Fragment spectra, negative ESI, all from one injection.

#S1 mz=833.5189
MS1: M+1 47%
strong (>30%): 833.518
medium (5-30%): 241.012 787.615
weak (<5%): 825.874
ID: Ion formula probably C43H78O13P-. RT 618 s. Energy setting: 30.

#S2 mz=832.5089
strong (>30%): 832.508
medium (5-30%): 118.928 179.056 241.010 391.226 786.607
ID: Ion formula probably C43H76O13P-. What was isolated is the M+1 isotope of that ion. RT 624 s. Energy setting: 30.

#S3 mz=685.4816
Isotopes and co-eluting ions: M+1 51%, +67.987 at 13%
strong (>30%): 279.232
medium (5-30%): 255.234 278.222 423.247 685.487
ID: Tentatively CCCCCCCC=CCCCCCCCC(=O)OCC(COP(=O)(O)OC)OC(=O)CCCCCCCC=CCCCCCCC or a related isomer (C38H71O8P, [M-H]-). RT 624 s. Energy setting: 30.
Peaks: m/z 255.234 C16H31O2-; m/z 279.232 C18H31O2-; m/z 685.487 precursor
Candidates for C38H71O8P [M-H]-, with the chance of each: CCCCCC=CCC=CCCCCCCCC(=O)OCC(COP(=O)(O)OC)OC(=O)CCCCCCCCCCCCCCC (in silico) 13%; CCCCCCC=CCCCCCCCC(=O)OCC(COP(=O)(O)OC)OC(=O)CCCCCCCC=CCCCCCCCC 11%; CCCCCCCC=CCCCCCCCC(=O)OCC(COP(=O)(O)OC)OC(=O)CCCCCCCC=CCCCCCCC 4%; none of these 72%

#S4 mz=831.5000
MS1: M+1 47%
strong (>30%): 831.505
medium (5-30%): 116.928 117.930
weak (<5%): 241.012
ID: Ion formula C43H76O13P-; adduct and structure open. A better scan would help confirm this. RT 620 s. Energy setting: 30.

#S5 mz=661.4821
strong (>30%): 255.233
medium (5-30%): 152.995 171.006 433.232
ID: Ion C36H70O8P-, likely [M-H]- of C36H71O8P; structure open. Class: Glycerophospholipids. The spectrum may be mixed. RT 618 s. Energy setting: 30.
Peaks: m/z 152.995 C3H6O5P-; m/z 171.006 C3H8O6P-; m/z 255.233 C16H31O2-

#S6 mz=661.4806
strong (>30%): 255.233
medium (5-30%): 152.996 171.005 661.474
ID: Ion C36H70O8P-, likely [M-H]- of C36H71O8P; structure open. Class: Glycerophospholipids. The spectrum may be mixed. RT 628 s. Energy setting: 30.
Peaks: m/z 152.996 C3H6O5P-; m/z 255.233 C16H31O2-; m/z 661.474 precursor

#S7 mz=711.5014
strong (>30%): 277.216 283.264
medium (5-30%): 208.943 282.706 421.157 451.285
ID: Ion C40H72O8P-, likely [M-H]- of C40H73O8P; structure open. Class: Glycerophospholipids. A better scan would help confirm this. RT 623 s. Energy setting: 30.
Peaks: m/z 277.216 C18H29O2-; m/z 283.264 C18H35O2-
Candidates for C40H73O8P [M-H]-, with the chance of each: CCC=CCC=CCC=CCCCCCCCC(=O)OC(COC(=O)CCCCCCCCCCCCCCCCC)COP(=O)(O)OC 30%; none of these 70%

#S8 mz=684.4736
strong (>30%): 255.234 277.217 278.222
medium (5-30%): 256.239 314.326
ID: Likely the lipid PA 35:3 (C38H69O8P, [M-H]-). What was isolated is the M+1 isotope of that ion. RT 618 s. Energy setting: 30.

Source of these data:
Sample origin: Ipomoea batatas
Acquired on: Shimadzu LCMS-9030
Preparation in this study: Leaves ground in liquid nitrogen, extracted with 80% ice-cold methanol, sonicated, centrifuged, filtered (0.22 µm). Reversed-phase C18 UHPLC, Shimadzu LCMS-9030 qTOF, negative mode.
Sample: strain: Blesbok; method: reversed-phase C18, negative mode, Shimadzu LCMS-9030 qTOF; extract: 80% methanol; material: leaves; number: 1
Project: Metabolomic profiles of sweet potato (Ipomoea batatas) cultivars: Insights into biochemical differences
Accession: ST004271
